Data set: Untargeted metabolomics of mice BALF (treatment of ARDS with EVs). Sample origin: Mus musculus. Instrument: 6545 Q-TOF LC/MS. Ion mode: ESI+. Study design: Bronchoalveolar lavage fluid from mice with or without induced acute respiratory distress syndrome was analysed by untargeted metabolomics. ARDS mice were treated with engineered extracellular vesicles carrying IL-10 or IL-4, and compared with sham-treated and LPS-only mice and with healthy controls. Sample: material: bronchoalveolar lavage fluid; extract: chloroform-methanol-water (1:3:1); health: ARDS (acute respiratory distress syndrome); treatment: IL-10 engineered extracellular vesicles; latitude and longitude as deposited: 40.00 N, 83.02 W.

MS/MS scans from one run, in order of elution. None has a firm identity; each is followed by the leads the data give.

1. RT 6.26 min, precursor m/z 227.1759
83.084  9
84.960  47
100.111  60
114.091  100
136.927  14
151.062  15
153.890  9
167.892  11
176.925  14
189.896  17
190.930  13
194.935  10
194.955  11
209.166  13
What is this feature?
Ion formula probably C12H23N2O2+. Confidence 0.87.
Annotated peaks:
  209.166 C12H21N2O+ (H2O lost)
  114.091 C6H12NO+ (C6H11NO lost)
  100.111 C6H14N+ (C6H9NO2 lost)

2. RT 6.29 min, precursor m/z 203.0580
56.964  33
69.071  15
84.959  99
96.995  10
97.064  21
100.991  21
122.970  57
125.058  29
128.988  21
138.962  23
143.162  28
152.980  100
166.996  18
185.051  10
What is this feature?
Unknown.

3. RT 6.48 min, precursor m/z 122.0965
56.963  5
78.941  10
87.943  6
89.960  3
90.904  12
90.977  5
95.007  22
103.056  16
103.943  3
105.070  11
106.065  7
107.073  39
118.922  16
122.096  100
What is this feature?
Likely formula C8H11N ([M+H]+, ion C8H12N+).

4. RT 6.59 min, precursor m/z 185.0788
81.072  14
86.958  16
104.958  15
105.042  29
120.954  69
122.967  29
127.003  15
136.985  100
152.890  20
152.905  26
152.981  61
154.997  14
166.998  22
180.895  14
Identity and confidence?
Not annotated.

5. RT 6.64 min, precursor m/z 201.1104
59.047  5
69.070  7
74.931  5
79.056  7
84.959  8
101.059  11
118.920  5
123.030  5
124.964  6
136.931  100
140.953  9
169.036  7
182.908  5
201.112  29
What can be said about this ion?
Likely inorganic or metal-containing ion. This scan alone may not settle the call. Confidence 0.75.

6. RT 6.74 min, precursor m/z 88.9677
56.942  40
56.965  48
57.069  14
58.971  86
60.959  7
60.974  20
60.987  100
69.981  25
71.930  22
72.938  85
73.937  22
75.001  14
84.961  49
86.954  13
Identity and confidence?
Likely inorganic or metal-containing ion. Confidence 0.80.

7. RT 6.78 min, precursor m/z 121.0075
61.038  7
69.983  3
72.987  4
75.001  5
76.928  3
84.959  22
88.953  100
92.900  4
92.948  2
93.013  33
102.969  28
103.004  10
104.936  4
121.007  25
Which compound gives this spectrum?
Likely inorganic or metal-containing ion. Confidence 0.80.

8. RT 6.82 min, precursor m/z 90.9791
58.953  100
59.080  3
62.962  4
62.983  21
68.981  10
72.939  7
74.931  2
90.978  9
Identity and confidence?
Likely inorganic or metal-containing ion. Confidence 0.80.

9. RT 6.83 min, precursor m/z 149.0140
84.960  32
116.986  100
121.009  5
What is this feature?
Likely inorganic or metal-containing ion. Confidence 0.80.

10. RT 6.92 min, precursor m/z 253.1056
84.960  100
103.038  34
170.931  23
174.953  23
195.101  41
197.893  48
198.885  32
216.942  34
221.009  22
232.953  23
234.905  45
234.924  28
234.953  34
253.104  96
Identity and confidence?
No annotation.

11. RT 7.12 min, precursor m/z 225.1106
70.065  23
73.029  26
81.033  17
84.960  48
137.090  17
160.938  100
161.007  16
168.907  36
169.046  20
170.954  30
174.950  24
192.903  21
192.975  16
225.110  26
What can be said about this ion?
Not annotated.

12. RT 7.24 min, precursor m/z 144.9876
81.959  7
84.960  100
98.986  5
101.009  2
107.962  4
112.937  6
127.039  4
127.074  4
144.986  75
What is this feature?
Likely inorganic or metal-containing ion. Confidence 0.80.

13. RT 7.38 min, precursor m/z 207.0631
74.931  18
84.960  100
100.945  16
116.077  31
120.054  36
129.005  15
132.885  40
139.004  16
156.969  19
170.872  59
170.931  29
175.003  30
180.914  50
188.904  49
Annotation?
Ion formula probably C9H12NaO4+. The call may need more than this one scan. Much of the strong signal is not assigned to this ion.

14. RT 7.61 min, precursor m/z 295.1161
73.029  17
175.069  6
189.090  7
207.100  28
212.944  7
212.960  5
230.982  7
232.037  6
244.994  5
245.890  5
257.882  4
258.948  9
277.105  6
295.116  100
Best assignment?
Neutral losses: H2O to 277.105.

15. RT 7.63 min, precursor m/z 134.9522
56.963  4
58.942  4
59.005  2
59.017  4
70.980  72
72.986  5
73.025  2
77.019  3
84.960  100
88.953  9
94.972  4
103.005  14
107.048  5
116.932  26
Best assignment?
Likely inorganic or metal-containing ion. Confidence 0.80.

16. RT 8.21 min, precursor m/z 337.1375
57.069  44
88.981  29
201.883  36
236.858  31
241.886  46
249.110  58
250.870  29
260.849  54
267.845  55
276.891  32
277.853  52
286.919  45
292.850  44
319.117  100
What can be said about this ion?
No annotation.

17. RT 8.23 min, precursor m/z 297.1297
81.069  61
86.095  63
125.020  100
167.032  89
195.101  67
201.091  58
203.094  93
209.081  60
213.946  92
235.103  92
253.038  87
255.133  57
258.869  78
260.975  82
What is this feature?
Not annotated.

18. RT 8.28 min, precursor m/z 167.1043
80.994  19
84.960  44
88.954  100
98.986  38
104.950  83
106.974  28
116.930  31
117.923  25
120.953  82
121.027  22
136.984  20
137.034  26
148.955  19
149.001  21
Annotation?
Unassigned.

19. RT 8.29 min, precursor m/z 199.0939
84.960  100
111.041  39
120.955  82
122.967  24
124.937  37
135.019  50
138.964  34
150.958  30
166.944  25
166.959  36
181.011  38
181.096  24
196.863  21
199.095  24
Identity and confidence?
Not annotated.

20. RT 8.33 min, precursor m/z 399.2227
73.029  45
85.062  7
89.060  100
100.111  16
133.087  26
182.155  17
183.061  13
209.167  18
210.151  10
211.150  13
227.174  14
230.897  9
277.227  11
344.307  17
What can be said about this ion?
[M+H]+ of C17H34O10; best candidate, uncertain: O=C(O)CCOCCOCCOCCOCCOCCOCCOCCO. This scan alone may not settle the call. Confidence 0.62.
Annotated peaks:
  211.150 C16H19+ (CH16O10 lost)
  133.087 C6H13O3+
  89.060 C4H9O2+
  73.029 C3H5O2+
Candidates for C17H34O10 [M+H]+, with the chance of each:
  0.62 O=C(O)CCOCCOCCOCCOCCOCCOCCOCCO
  0.38 not listed

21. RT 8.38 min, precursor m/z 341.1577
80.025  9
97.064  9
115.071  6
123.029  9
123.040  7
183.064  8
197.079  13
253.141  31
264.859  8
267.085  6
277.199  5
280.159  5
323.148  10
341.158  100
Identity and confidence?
Ion formula probably C15H26NaO7+. The call may need more than this one scan. Confidence 0.64.
Annotated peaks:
  341.158 precursor
  323.148 C15H24NaO6+ (H2O lost)
  267.085 C11H16NaO6+ (C4H10O lost)
  253.141 C12H22NaO4+ (C3H4O3 lost)
  197.079 C8H14NaO4+ (C7H12O3 lost)
  123.029 C3H7O5+
  97.064 C6H9O+

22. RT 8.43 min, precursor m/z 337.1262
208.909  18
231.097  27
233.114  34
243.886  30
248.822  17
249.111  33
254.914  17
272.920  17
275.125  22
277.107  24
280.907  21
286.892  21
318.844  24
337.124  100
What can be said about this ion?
No annotation.

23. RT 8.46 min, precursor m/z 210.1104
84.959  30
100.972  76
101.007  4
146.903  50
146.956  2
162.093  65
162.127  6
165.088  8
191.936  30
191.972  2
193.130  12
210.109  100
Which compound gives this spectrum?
Ion formula probably C9H17NNaO3+. Another ion of the same compound would help confirm this. Much of the strong signal is not assigned to this ion.

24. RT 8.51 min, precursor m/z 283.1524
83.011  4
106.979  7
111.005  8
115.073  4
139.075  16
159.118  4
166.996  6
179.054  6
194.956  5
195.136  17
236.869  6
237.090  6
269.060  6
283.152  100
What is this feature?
Unassigned.

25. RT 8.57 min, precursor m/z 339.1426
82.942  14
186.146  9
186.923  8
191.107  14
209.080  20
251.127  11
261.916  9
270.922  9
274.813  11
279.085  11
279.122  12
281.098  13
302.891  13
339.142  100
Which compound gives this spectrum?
Ion formula probably C15H24NaO7+.

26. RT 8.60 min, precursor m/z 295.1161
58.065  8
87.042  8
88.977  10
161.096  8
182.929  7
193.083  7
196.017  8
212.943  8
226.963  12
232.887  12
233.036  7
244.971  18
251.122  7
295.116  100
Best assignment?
Not annotated.

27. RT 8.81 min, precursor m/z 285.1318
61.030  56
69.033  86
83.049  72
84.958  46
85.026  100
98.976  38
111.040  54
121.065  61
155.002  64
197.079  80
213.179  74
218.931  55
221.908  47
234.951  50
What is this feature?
Ion formula probably C12H22NaO6+. Much of the strong signal is not assigned to this ion.

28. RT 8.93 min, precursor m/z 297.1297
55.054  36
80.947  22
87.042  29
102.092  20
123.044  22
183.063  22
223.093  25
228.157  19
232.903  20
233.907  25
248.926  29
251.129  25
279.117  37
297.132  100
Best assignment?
Neutral losses: H2O to 279.117.

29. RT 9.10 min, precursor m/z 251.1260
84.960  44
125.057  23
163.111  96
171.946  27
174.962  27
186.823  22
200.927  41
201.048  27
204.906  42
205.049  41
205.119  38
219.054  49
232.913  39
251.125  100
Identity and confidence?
Ion formula probably C12H20NaO4+. Much of the strong signal is not assigned to this ion.
